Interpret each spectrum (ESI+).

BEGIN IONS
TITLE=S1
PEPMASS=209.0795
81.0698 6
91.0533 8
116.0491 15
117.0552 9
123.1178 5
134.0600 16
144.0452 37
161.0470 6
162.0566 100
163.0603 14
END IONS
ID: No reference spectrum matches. Formula: undetermined. Fragments with one fitting formula: 117.0552 C5H9O3+. RT = 1.7 min

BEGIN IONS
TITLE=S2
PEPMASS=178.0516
89.0403 33 C7H5+ (C2H3NO3 lost)
91.0548 13 C7H7+ (C2HNO3 lost)
92.0282 9
95.0508 32 C6H7O+ (C3HNO2 lost)
106.0298 8 C6H4NO+ (C3H4O2 lost)
107.0379 41
117.0347 21 C8H5O+ (CH3NO2 lost)
122.0617 22 C7H8NO+ (C2O2 lost)
123.0455 14 C7H7O2+ (C2HNO lost)
134.0366 10
135.0332 100
149.0608 8
150.0571 96 C8H8NO2+ (CO lost)
151.0582 13
END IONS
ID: Ion C9H8NO3+, likely [M+H]+ of C9H7NO3; structure open. Confidence 0.72. RT = 3.0 min.
Structure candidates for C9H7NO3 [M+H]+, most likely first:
- 5-Methoxyisatin, COc1ccc2c(c1)C(=O)C(=O)N2, p=0.07
- 6-methoxy-1,3-benzoxazole-2-carbaldehyde, COc1ccc2nc(C=O)oc2c1, p=0.06
- other, p=0.87

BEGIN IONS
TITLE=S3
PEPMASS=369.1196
89.0399 2
117.0349 11 C8H5O+
118.0383 1
134.0378 1
145.0298 69 C9H5O2+
146.0334 6
149.0615 12 C9H9O2+
177.0561 100 C10H9O3+ (C7H12O6 lost)
178.0596 9
179.0612 1
END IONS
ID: Tentatively 3-O-Feruloylquinic acid, COc1cc(C=CC(=O)OC2CC(O)(C(=O)O)CC(O)C2O)ccc1O (C17H20O9, [M+H]+). Likely class: Organooxygen compounds. Confidence 0.60. RT = 2.6 min.
Structure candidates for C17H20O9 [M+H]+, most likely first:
- 3-O-Feruloylquinic acid, COc1cc(C=CC(=O)OC2CC(O)(C(=O)O)CC(O)C2O)ccc1O, p=0.60
- COc1ccc(C=CC(=O)OC2CC(O)(C(=O)O)CC(O)C2O)cc1O, p=0.08
- 4-Feruloylquinic acid, COc1cc(C=CC(=O)OC2C(O)CC(O)(C(=O)O)CC2O)ccc1O, p=0.04
- other, p=0.28

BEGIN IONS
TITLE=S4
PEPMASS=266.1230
117.0343 1
119.0504 8 C8H7O+ (C6H13NOS lost)
145.0295 3
147.0455 100 C9H7O2+ (C5H13NS lost)
148.0490 10
177.0558 3
204.1037 31 C12H14NO2+ (C2H6S lost)
205.1065 4
END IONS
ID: Ion C14H20NO2S+, likely [M]+ of C14H20NO2S; structure open. Confidence 0.84. RT = 1.3 min.
Structure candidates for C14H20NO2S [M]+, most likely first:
- C[S+](C)CCCNC(=O)C=Cc1ccc(O)cc1 (in silico), p=0.24
- other, p=0.76

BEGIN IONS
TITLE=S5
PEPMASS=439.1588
84.0820 1
98.9769 1
193.0871 1
203.0528 5
259.0935 1
377.1593 2
421.1486 100 C19H26NaO9+ (H2O lost)
422.1516 22
423.1591 5
439.1580 15 C19H28NaO10+ precursor
END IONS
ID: Best ion formula, uncertain: C19H28NaO10+. Confidence 0.65. RT = 3.1 min

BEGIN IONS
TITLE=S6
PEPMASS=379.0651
86.0970 5
119.0508 23 C8H7O+
136.0655 19
147.0451 100 C9H7O2+
148.0514 16
169.0299 18
202.1107 6
220.1200 15
233.0282 60 C6H10NaO8+ (C9H6O2 lost)
234.0328 5
379.0646 8 C15H16NaO10+ precursor
END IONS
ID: Tentatively Coumaroyl + C6H9O8, O=C(C=Cc1ccc(O)cc1)OC(C(=O)O)C(O)C(O)C(O)C(=O)O (C15H16O10, [M+Na]+). Confidence 0.65. RT = 0.9 min.
Structure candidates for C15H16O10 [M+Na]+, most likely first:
- Coumaroyl + C6H9O8, O=C(C=Cc1ccc(O)cc1)OC(C(=O)O)C(O)C(O)C(O)C(=O)O, p=0.65
- other, p=0.35

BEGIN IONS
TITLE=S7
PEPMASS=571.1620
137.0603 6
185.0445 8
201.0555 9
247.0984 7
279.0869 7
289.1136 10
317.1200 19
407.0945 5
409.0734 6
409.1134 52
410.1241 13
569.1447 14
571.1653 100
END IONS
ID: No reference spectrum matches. Candidate ion formulas, none certain: C30H28NaO10+, score 0.20. Precursor loses C6H10O5 to 409.1134. RT = 1.8 min

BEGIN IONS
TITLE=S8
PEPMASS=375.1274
130.0511 5
145.0294 32 C9H5O2+
146.0310 4
166.0480 4
177.0563 100 C10H9O3+ (C4H15NaO7 lost)
178.0598 15
194.0442 5
195.0658 8 C8H12NaO4+ (C6H12O6 lost)
199.0949 12 C8H16NaO4+ (C6H8O6 lost)
201.0070 5
241.1058 6 C10H18NaO5+ (C4H6O5 lost)
250.1439 5
373.1788 4
375.1270 68 C14H24NaO10+ precursor
END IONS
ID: Ion C14H24NaO10+, likely [M+Na]+ of C14H24O10; structure open. Confidence 0.78. RT = 3.0 min

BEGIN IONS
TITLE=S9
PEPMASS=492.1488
130.0669 2 C9H8N+
163.0416 2 C9H7O3+
177.0581 3
179.0721 2 C10H11O3+
193.0871 4
205.0503 12
206.0542 2
266.0771 3
267.0844 2
267.1286 2
317.0842 3
360.1047 14
361.1113 3
492.1480 100 C21H27NNaO11+ precursor
END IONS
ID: Ion C21H27NNaO11+, likely [M+Na]+ of C21H27NO11; structure open. Another ion of the same compound would help confirm this. Confidence 0.75. RT = 3.2 min

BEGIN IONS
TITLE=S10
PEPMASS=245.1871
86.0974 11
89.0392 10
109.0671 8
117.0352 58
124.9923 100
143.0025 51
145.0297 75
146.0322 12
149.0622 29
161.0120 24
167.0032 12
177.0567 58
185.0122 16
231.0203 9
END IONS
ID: The ion is C12H25N2O3+. This scan alone may not settle the call. Some main peaks are unassigned, so the spectrum may be mixed. RT = 2.6 min

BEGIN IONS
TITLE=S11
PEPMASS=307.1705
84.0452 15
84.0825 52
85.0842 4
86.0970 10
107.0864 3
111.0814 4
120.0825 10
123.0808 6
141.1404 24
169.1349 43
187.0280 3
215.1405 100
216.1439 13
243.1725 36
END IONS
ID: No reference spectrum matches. Candidate ion formulas, none certain: C13H27N2O4S+, score 0.29. Fragments with one fitting formula: 141.1404 C8H17N2+, 120.0825 C8H10N+, 86.0970 C5H12N+, 84.0825 C5H10N+, 84.0452 C4H6NO+. Commonly read as 84.0825 (lysine or pipecolate immonium), though other structures fit. RT = 1.2 min

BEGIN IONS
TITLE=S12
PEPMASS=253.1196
103.0547 10 C8H7+ (C4H10N2O4 lost)
117.0361 10 C8H5O+ (C4H12N2O3 lost)
117.0708 7 C9H9+ (C3H8N2O4 lost)
120.0819 100 C8H10N+ (C4H7NO4 lost)
121.0836 17
131.0510 12 C9H7O+ (C3H10N2O3 lost)
135.0442 10 C8H7O2+ (C4H10N2O2 lost)
137.0659 6
145.0309 10 C9H5O2+ (C3H12N2O2 lost)
146.0388 6
149.0630 6
163.0421 26 C9H7O3+ (C3H10N2O lost)
164.0453 7
166.0878 17 C9H12NO2+ (C3H5NO2 lost)
END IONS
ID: Likely Ser-phe, NC(CO)C(=O)NC(Cc1ccccc1)C(=O)O or a close isomer (C12H16N2O4, [M+H]+). Likely class: Carboxylic acids and derivatives. Confidence 0.80. RT = 0.9 min.
Structure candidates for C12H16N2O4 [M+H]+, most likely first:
- Ser-phe, NC(CO)C(=O)NC(Cc1ccccc1)C(=O)O, p=0.44
- other, p=0.56

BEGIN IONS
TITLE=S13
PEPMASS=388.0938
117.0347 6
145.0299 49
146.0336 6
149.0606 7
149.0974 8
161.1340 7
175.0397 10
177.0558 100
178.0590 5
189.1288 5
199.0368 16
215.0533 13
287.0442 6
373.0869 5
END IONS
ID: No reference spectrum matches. Formula: undetermined. Fragments with one fitting formula: 161.1340 C12H17+. RT = 2.6 min

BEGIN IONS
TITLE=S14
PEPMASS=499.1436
131.0036 7
177.0564 30 C10H9O3+
192.0409 27
193.0485 8 C8H10NaO4+
231.0174 5 C8H7O8+
251.0262 6 C4H11O12+
267.0811 10
296.1154 6
329.0929 17 C14H17O9+ (C6H11NaO4 lost)
330.0831 8
437.1449 22 C19H26NaO10+ (CH2O3 lost)
438.1467 6
439.1234 15 C18H24NaO11+ (C2H4O2 lost)
499.1438 100 C20H28NaO13+ precursor
END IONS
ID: Best ion formula, uncertain: C20H28NaO13+. Confidence 0.80. RT = 2.8 min

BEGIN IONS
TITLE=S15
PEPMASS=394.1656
88.0224 10 C3H6NS+
116.0179 16 C4H6NOS+
117.0374 47 C5H9OS+
119.0546 14 C5H11OS+
129.0665 16 C5H9N2O2+
130.0509 26 C5H8NO3+
144.0129 39 C5H6NO2S+
145.0703 34 C7H13OS+
160.0807 10 C7H14NOS+
162.0238 100 C5H8NO3S+
230.0865 16 C10H16NO3S+ (C5H12N2O4 lost)
245.0964 18
248.0951 18 C13H14NO4+ (C2H14N2O3S lost)
319.1335 15 C13H23N2O5S+ (C2H5NO2 lost)
END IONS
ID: [M+H]+ of C15H27N3O7S; a weak lead is NC(CCC(=O)NC(CSCCCCCO)C(=O)NCC(=O)O)C(=O)O or something close to it. Likely class: Carboxylic acids and derivatives. Confidence 0.51. RT = 1.2 min.
Structure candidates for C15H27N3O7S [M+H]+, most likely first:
- NC(CCC(=O)NC(CSCCCCCO)C(=O)NCC(=O)O)C(=O)O, p=0.28
- CCCC(O)CSCC(NC(=O)CCC(N)C(=O)O)C(=O)NCC(=O)O, p=0.14
- CC(C)(CCO)SCC(NC(=O)CCC(N)C(=O)O)C(=O)NCC(=O)O, p=0.04
- other, p=0.54

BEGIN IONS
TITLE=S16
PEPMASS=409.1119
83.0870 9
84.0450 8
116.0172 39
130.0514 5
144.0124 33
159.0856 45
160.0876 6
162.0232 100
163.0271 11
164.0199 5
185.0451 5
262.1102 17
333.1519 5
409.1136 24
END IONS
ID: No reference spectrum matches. Formula: undetermined. Fragments with one fitting formula: 84.0450 C4H6NO+, 83.0870 C6H11+. RT = 3.0 min

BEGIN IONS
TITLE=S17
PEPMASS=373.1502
91.0549 14 C7H7+
103.0571 15
107.0502 58 C7H7O+
119.0508 18 C8H7O+
131.0503 8 C9H7O+
135.0805 41 C9H11O+
147.0452 89 C9H7O2+
148.0470 10
163.0770 100 C10H11O2+
164.0805 10
167.0727 97 C9H11O3+
180.0799 10
195.1050 41 C11H15O3+ (C6H10O6 lost)
196.1046 8
END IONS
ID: Ion C17H25O9+, likely [M+H]+ of C17H24O9; structure open. Confidence 0.71. RT = 0.9 min

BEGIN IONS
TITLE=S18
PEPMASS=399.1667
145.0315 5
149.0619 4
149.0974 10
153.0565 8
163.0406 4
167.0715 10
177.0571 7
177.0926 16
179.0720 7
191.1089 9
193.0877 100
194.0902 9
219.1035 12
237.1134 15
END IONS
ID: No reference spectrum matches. Formula: undetermined. Precursor loses C6H10O5 to 237.1134, C6H12O6 to 219.1035. RT = 3.1 min

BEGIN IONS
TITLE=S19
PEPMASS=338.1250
119.0502 5 C8H7O+
123.0824 3
129.1076 2
130.0665 100 C9H8N+
131.0516 2
131.0698 6
145.0284 8
147.0450 13 C9H7O2+ (C7H13NO5 lost)
148.0445 2
176.0732 9 C10H10NO2+ (C6H10O5 lost)
177.0556 17 C10H9O3+ (C6H11NO4 lost)
201.0085 2
266.0962 2
296.1057 2
END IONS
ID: [M+H]+ of C16H19NO7; a weak lead is 1-DL-(Indole-3-acetyl)-myo-inositol, O=C(Cc1c[nH]c2ccccc12)OC1C(O)C(O)C(O)C(O)C1O or something close to it. Confidence 0.50. RT = 3.2 min.
Structure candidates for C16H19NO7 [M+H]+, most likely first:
- 1-DL-(Indole-3-acetyl)-myo-inositol, O=C(Cc1c[nH]c2ccccc12)OC1C(O)C(O)C(O)C(O)C1O, p=0.17
- Iaa-glucose, O=C(Cc1c[nH]c2ccccc12)OC1OC(CO)C(O)C(O)C1O, p=0.15
- other, p=0.68

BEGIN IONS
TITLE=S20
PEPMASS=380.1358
70.0673 8 C4H8N+
103.0573 5
109.0283 6 C6H5O2+
120.0825 11 C8H10N+
129.1036 8
130.0653 8 C9H8N+
136.0770 5 C8H10NO+
144.0826 63 C10H10N+
145.0874 6
158.9984 5
172.0765 100 C11H10NO+
173.0813 6
196.1003 6 C10H14NO3+ (C8H8O5 lost)
224.1550 5
END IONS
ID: Ion C18H22NO8+, likely [M+H]+ of C18H21NO8; structure open. Confidence 0.76. RT = 3.2 min

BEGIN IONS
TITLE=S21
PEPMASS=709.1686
145.0471 4
147.0443 4
163.0385 7 C7H8NaO3+
164.0391 3
182.0477 4
203.0544 4
233.0292 5
361.1125 8
365.1083 11
366.0815 100
367.0890 17
368.0898 3
379.0633 4
622.0278 5
END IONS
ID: Best ion formula, uncertain: C28H34N2NaO18+. Confidence 0.80. RT = 0.9 min

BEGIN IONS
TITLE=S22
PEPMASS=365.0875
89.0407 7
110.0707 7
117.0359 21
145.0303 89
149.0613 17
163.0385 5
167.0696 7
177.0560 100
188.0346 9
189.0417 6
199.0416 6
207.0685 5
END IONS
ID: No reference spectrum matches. Candidate ion formulas, none certain: C15H18NaO9+, score 0.36. Fragments with one fitting formula: 89.0407 C7H5+. RT = 2.9 min

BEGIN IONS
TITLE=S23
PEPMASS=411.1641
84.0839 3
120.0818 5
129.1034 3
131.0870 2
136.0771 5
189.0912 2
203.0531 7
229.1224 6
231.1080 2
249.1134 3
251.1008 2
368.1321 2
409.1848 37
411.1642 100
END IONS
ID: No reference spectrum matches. Formula: undetermined. Fragments with one fitting formula: 131.0870 C10H11+, 120.0818 C8H10N+. RT = 3.2 min

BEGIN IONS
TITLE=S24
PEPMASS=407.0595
117.0354 8 C8H5O+
120.0816 7
133.1037 5 C10H13+
145.0289 44
146.0326 9
149.0593 7 C7H10NaO2+
159.0875 6
162.0262 9
173.0949 5
177.0570 100 C10H9O3+
178.0601 7
199.0373 21 C10H8NaO3+
207.0661 6
208.0597 15
END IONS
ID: [M+Na]+ of C16H16O11; a weak lead is 2-Feruloylhydroxycitric acid, COc1cc(C=CC(=O)OC(C(=O)O)C(O)(CC(=O)O)C(=O)O)ccc1O or something close to it. Confidence 0.51. RT = 3.1 min.
Structure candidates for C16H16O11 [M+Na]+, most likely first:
- 2-Feruloylhydroxycitric acid, COc1cc(C=CC(=O)OC(C(=O)O)C(O)(CC(=O)O)C(=O)O)ccc1O, p=0.45
- other, p=0.55

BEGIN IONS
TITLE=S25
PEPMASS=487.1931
127.0401 8 C6H7O3+
130.0665 100 C9H8N+
131.0691 13
144.0811 13 C10H10N+
155.0724 17 C8H11O3+
172.0781 30 C11H10NO+
176.0714 47 C10H10NO2+
177.0582 7
183.0667 15 C9H11O4+
184.0733 23
209.0275 13
209.0838 10 C11H13O4+
360.1064 9
434.1476 8 C21H24NO9+ (2 H2O + NH3 lost)
END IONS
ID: Ion C21H31N2O11+, likely [M+NH4]+ of C21H27NO11; structure open. This scan alone may not settle the call. Confidence 0.71. RT = 3.2 min.
Structure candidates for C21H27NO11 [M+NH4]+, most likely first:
- O=C(O)Cc1cn(C2OCC(O)C(O)C2OC2OC(CO)C(O)C(O)C2O)c2ccccc12, p=0.12
- other, p=0.88

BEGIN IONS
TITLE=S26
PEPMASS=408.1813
83.0872 7 C6H11+
84.0457 6 C4H6NO+
116.0175 31 C4H6NOS+
129.0682 6 C5H9N2O2+
130.0518 5 C5H8NO3+
144.0129 31 C5H6NO2S+
145.0293 5 C9H5O2+
159.0858 35 C8H15OS+
162.0235 100 C5H8NO3S+
163.0263 6
177.0562 5 C10H9O3+
259.1119 5
262.1128 14 C11H20NO4S+ (C5H10N2O3 lost)
333.1493 7 C14H25N2O5S+ (C2H5NO2 lost)
END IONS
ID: [M+H]+ of C16H29N3O7S; a weak lead is CCCCCC(O)SCC(NC(=O)CCC(N)C(=O)O)C(=O)NCC(=O)O or something close to it. Likely class: Carboxylic acids and derivatives. Confidence 0.51. RT = 2.9 min.
Structure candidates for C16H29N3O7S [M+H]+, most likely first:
- CCCC(CCO)SCC(NC(=O)CCC(N)C(=O)O)C(=O)NCC(=O)O, p=0.18
- CCCCCC(O)SCC(NC(=O)CCC(N)C(=O)O)C(=O)NCC(=O)O, p=0.04
- other, p=0.78

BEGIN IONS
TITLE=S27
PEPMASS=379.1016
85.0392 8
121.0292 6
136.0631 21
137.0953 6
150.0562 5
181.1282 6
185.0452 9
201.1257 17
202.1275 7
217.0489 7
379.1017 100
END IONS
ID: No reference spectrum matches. Formula: undetermined. Precursor loses C6H10O5 to 217.0489. Fragments with one fitting formula: 85.0392 C3H5N2O+. RT = 3.0 min

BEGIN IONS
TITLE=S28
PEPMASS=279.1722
89.0400 4
117.0349 25 C8H5O+ (C7H18N2O2 lost)
134.0370 2
145.0297 94 C9H5O2+ (C6H18N2O lost)
146.0333 11
149.0612 17 C9H9O2+ (piece *C=Cc1ccc(O)c(OC)c1)
150.0637 2
177.0563 100 C10H9O3+ feruloyl acylium
178.0597 11
179.0625 1
END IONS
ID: Likely Feruloylcadaverine, COc1cc(C=CC(=O)NCCCCCN)ccc1O (C15H22N2O3, [M+H]+). Likely class: Cinnamic acids and derivatives. Confidence 0.72. RT = 3.1 min.
Structure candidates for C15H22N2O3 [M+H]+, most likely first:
- Feruloylcadaverine, COc1cc(C=CC(=O)NCCCCCN)ccc1O, p=0.72
- other, p=0.28

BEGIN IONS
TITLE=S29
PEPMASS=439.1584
83.0500 3 C5H7O+
135.0493 3
191.1033 2
203.0542 35 C6H12NaO6+
204.0544 3
209.0801 2 C9H14NaO4+
215.1091 3 C14H15O2+
235.1421 3
259.0981 3 C13H16NaO4+ (C6H12O6 lost)
277.1064 9 C13H18NaO5+ (C6H10O5 lost)
278.1176 3
395.1689 37 C18H28NaO8+ (CO2 lost)
396.1707 8
439.1583 100 C19H28NaO10+ precursor
END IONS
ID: Best ion formula, uncertain: C19H28NaO10+. Confidence 0.73. RT = 1.4 min

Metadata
Organism: Zea mays
MS platform: maXis
Study design: Corn silage samples were collected before and after ensiling (fermentation) for a foodomics metabolomics profile. The design supports comparing pre-fermentation and post-fermentation silage.
Preparation in this study: Foodomics extraction protocol for silage samples; LC-MS on a maXis QTOF instrument.
This injection: material: corn silage; treatment: before ensiling
Dataset: Corn silage samples 2017-2018
